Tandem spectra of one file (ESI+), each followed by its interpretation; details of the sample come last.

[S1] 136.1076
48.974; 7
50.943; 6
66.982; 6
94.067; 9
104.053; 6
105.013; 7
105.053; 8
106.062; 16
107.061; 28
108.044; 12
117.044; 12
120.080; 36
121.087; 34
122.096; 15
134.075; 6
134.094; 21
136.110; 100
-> No annotation. RT 0.4 min.

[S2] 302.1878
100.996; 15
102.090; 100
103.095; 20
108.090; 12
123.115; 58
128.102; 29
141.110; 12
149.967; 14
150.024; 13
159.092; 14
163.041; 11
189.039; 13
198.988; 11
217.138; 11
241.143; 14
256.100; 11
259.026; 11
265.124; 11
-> Tentative formulas, best first: C15H29NO3P+, score 0.22. RT 0.8 min.

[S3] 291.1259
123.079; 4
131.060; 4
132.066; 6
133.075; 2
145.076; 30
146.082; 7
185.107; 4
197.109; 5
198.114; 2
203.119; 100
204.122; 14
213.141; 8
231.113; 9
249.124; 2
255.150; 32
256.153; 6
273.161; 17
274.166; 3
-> Neutral losses: HCl to 255.150. Tentative formulas, best first: C16H20ClN2O+, score 0.19. RT 2.5 min.

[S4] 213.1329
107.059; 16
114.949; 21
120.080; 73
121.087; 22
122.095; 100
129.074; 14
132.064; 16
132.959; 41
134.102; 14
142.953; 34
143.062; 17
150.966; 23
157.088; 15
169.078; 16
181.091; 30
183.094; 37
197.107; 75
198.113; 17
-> No annotation. RT 2.5 min.

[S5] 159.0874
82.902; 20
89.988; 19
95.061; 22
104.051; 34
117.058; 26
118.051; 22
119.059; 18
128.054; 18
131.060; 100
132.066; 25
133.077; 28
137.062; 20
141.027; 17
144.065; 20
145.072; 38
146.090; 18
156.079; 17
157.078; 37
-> No confident match or formula. RT 0.7 min.

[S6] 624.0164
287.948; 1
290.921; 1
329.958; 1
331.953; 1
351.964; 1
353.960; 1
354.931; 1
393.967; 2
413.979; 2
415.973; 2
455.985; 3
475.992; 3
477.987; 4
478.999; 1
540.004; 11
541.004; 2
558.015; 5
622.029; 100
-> Likely inorganic or metal-containing ion. (p = 0.80). RT 1.3 min.

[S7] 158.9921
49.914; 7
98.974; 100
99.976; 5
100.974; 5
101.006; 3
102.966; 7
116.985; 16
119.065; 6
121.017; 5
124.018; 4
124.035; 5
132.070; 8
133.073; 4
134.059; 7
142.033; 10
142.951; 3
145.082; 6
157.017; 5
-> Likely inorganic or metal-containing ion. (p = 0.80). RT 0.2 min.

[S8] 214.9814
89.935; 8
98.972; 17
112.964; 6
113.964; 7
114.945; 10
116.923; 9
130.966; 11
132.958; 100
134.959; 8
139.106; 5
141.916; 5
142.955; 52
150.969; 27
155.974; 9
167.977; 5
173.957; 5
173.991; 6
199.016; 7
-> Likely inorganic or metal-containing ion. (p = 0.80). RT 0.1 min.

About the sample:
Instrument: impact
Run details: extract: aerosol headspace collection; method: injection 10 uL; material: sea spray aerosol
Data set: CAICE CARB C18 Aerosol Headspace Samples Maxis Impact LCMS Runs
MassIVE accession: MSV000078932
